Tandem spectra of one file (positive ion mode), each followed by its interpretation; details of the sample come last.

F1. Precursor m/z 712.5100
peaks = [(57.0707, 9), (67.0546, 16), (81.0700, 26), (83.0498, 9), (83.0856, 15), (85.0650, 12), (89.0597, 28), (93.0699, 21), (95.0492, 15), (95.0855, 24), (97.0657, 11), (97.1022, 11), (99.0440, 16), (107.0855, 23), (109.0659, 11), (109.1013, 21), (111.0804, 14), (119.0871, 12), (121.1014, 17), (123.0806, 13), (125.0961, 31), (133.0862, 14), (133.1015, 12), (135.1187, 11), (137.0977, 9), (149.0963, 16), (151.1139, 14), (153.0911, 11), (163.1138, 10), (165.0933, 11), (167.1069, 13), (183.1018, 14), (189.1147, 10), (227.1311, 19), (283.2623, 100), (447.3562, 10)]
Low-mass fragments fit 133.1015 C10H13+, 109.1013 C8H13+, 109.0659 C7H9O+, 107.0855 C8H11+, 97.1022 C7H13+, 97.0657 C6H9O+, 95.0855 C7H11+, 93.0699 C7H9+, 89.0597 C4H9O2+, 83.0856 C6H11+, 83.0498 C5H7O+, 81.0700 C6H9+, 67.0546 C5H7+, 57.0707 C4H9+. Commonly read as 89.0597 (polyethylene glycol unit), though other structures fit. Formula: undetermined. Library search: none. Elutes at 5.7 min.

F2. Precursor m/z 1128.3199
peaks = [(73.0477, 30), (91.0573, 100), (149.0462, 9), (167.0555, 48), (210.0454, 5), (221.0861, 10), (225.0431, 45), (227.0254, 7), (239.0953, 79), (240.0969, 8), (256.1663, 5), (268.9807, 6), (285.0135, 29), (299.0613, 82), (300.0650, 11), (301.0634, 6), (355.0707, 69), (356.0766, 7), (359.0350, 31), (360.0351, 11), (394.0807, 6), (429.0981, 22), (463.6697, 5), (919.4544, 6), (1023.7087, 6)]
Likely siloxane background ion. Elutes at 6.9 min.

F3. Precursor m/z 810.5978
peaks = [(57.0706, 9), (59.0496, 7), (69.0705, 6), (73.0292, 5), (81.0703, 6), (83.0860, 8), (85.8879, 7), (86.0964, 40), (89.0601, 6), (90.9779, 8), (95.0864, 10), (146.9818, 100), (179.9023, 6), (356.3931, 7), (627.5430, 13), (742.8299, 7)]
Ion formula probably C46H85NO8P+. This scan alone may not settle the call. Much of the strong signal is not assigned to this ion. Elutes at 6.2 min.

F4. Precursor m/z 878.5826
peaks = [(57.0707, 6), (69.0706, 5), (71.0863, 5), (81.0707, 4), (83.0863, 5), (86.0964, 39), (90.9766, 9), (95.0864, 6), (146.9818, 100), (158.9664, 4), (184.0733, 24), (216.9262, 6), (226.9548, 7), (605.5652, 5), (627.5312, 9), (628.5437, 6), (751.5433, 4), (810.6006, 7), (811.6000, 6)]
Ion formula probably C47H86NNaO10P+. Another ion of the same compound would help confirm this. Elutes at 7.7 min.
Peaks: 57.0707 C4H9+; 69.0706 C5H9+; 71.0863 C5H11+; 81.0707 C6H9+; 83.0863 C6H11+; 86.0964 C5H12N+; 95.0864 C7H11+; 146.9818 C2H5NaO4P+; 226.9548 C2H5NaO9P+

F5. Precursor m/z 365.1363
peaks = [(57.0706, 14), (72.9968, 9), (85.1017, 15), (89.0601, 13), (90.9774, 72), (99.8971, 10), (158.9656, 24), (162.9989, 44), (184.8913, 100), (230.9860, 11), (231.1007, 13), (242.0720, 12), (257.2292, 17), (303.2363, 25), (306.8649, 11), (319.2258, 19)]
Low-mass fragments fit 89.0601 C4H9O2+, 85.1017 C6H13+, 57.0706 C4H9+. Formula: undetermined. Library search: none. Elutes at 6.2 min.

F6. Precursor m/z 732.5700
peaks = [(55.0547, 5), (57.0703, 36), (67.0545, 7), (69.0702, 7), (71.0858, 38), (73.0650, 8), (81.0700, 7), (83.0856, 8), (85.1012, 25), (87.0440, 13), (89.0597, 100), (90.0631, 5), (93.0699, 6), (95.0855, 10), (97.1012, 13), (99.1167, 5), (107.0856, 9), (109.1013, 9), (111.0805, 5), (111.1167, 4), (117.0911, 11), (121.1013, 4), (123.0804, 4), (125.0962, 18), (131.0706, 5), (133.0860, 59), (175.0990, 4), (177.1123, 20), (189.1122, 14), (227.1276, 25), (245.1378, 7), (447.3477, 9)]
Low-mass fragments fit 109.1013 C8H13+, 107.0856 C8H11+, 97.1012 C7H13+, 95.0855 C7H11+, 93.0699 C7H9+, 89.0597 C4H9O2+, 87.0440 C4H7O2+, 85.1012 C6H13+, 83.0856 C6H11+, 81.0700 C6H9+, 71.0858 C5H11+, 69.0702 C5H9+, 67.0545 C5H7+, 57.0703 C4H9+, 55.0547 C4H7+. Commonly read as 89.0597 (polyethylene glycol unit), though other structures fit. Formula: undetermined. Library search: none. Elutes at 5.3 min.

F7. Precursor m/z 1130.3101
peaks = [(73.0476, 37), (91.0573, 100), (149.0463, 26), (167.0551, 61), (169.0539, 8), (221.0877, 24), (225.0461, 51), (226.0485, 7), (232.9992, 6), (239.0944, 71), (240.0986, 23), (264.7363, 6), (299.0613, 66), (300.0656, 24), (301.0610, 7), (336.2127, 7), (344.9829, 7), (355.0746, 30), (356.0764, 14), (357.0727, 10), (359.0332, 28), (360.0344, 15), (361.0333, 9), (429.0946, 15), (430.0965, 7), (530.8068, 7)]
Likely siloxane background ion. Elutes at 6.7 min.

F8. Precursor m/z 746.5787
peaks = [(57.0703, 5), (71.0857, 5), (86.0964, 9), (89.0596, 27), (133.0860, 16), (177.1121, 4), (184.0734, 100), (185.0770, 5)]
Tentatively the lipid SM 35:3;O3 (C40H77N2O7P, [M+NH4]+). Elutes at 5.5 min.
Peaks: 57.0703 C4H9+; 71.0857 C5H11+; 86.0964 C5H12N+; 184.0734 C5H15NO4P+

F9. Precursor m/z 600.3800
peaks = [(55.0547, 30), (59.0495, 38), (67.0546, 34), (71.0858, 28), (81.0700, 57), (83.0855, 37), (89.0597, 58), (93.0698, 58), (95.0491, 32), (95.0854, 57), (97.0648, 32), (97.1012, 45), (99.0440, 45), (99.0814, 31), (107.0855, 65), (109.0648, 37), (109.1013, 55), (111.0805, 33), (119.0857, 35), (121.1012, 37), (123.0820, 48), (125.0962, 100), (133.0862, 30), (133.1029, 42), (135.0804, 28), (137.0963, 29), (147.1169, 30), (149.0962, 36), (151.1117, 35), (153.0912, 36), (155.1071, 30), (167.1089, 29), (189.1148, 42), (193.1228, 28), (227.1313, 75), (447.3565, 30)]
Low-mass fragments fit 155.1071 C9H15O2+, 147.1169 C11H15+, 119.0857 C9H11+, 109.1013 C8H13+, 107.0855 C8H11+, 99.0814 C6H11O+, 97.1012 C7H13+, 95.0854 C7H11+, 93.0698 C7H9+, 89.0597 C4H9O2+, 83.0855 C6H11+, 81.0700 C6H9+, 71.0858 C5H11+, 67.0546 C5H7+, 59.0495 C3H7O+, 55.0547 C4H7+. Commonly read as 89.0597 (polyethylene glycol unit), though other structures fit. Formula: undetermined. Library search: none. Elutes at 5.1 min.

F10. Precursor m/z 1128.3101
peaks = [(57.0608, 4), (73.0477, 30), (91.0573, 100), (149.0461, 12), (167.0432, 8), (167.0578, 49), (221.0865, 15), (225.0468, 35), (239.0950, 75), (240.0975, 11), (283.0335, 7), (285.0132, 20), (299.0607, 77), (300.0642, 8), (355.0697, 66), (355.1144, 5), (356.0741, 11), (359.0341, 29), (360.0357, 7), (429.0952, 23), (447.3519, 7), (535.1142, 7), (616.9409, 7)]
Likely siloxane background ion. Elutes at 7.6 min.

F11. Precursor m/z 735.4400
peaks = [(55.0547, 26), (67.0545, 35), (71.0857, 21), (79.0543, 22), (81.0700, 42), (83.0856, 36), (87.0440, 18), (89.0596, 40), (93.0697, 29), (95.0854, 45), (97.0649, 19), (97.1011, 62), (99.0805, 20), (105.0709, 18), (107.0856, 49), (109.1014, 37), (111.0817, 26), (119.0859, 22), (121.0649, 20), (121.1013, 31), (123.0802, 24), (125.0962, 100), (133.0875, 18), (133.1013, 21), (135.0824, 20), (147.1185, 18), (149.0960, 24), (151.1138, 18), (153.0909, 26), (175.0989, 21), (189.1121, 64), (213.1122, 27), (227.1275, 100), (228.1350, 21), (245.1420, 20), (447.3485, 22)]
Low-mass fragments fit 133.1013 C10H13+, 119.0859 C9H11+, 109.1014 C8H13+, 107.0856 C8H11+, 105.0709 C8H9+, 97.1011 C7H13+, 95.0854 C7H11+, 93.0697 C7H9+, 89.0596 C4H9O2+, 87.0440 C4H7O2+, 83.0856 C6H11+, 81.0700 C6H9+, 79.0543 C6H7+, 71.0857 C5H11+, 67.0545 C5H7+, 55.0547 C4H7+. Commonly read as 89.0596 (polyethylene glycol unit), though other structures fit. Formula: undetermined. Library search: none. Elutes at 5.2 min.

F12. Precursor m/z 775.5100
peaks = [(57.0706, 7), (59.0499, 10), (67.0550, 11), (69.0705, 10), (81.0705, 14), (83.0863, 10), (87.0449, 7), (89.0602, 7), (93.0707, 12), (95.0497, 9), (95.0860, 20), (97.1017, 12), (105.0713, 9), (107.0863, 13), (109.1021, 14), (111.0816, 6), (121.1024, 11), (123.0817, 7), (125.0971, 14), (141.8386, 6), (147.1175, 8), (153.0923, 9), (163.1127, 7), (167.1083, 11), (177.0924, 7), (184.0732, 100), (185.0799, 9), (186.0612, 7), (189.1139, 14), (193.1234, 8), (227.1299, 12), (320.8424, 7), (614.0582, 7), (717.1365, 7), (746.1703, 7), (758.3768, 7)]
Low-mass fragments fit 163.1127 C11H15O+, 147.1175 C11H15+, 111.0816 C7H11O+, 109.1021 C8H13+, 107.0863 C8H11+, 97.1017 C7H13+, 95.0860 C7H11+, 95.0497 C6H7O+, 93.0707 C7H9+, 89.0602 C4H9O2+, 87.0449 C4H7O2+, 83.0863 C6H11+, 81.0705 C6H9+, 69.0705 C5H9+, 67.0550 C5H7+, 59.0499 C3H7O+, 57.0706 C4H9+. Formula: undetermined. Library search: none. Elutes at 5.8 min.

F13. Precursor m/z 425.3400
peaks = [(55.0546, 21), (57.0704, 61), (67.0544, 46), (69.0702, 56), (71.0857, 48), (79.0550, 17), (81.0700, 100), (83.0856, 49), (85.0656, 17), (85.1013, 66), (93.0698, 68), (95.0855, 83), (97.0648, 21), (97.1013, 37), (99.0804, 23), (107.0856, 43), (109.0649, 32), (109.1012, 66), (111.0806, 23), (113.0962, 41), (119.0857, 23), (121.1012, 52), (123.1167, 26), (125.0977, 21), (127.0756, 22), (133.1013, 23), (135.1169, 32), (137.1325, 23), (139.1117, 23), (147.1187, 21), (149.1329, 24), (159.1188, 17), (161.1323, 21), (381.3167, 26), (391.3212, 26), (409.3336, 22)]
Ion formula probably C29H45O2+. Elutes at 5.6 min.
Peaks: 55.0546 C4H7+; 57.0704 C4H9+; 67.0544 C5H7+; 69.0702 C5H9+; 71.0857 C5H11+; 79.0550 C6H7+; 81.0700 C6H9+; 83.0856 C6H11+; 85.0656 C5H9O+; 85.1013 C6H13+; 93.0698 C7H9+; 95.0855 C7H11+; 97.0648 C6H9O+; 97.1013 C7H13+; 99.0804 C6H11O+; 107.0856 C8H11+; 109.0649 C7H9O+; 109.1012 C8H13+; 111.0806 C7H11O+; 113.0962 C7H13O+; 119.0857 C9H11+; 123.1167 C9H15+; 127.0756 C7H11O2+; 133.1013 C10H13+; 135.1169 C10H15+; 137.1325 C10H17+; 139.1117 C9H15O+; 149.1329 C11H17+; 161.1323 C12H17+; 381.3167 C27H41O+ (C2H4O lost)

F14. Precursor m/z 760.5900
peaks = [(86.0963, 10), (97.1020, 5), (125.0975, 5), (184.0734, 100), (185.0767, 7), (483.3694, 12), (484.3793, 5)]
C42H83NO8P+; most likely C42H82NO8P as [M+H]+. No structure assigned. Likely class: Glycerophospholipids. Elutes at 7.7 min.
Peaks: 86.0963 C5H12N+; 97.1020 C7H13+; 184.0734 C5H15NO4P+; 484.3793 C24H55NO6P+

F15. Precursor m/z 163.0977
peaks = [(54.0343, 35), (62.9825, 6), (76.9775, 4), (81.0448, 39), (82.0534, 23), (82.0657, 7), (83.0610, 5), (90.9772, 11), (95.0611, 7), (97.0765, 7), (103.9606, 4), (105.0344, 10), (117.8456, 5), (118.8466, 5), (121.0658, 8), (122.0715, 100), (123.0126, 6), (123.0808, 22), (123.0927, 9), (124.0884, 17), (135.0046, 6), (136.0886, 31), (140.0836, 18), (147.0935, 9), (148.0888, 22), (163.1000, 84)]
Low-mass fragments fit 97.0765 C5H9N2+, 95.0611 C5H7N2+, 83.0610 C4H7N2+, 82.0657 C5H8N+, 81.0448 C4H5N2+, 54.0343 C3H4N+. Candidate ion formulas, none certain: C8H11N4+ (score 0.21, explains 47%). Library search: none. Elutes at 6.5 min.

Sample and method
Species: Homo sapiens
Mass spectrometer: Q Exactive
Preparation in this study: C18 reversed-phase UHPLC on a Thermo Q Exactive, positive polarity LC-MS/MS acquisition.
Material: feces
Method: C18 RP-UHPLC, positive mode, Q Exactive
Dataset: ONR HumanStudy
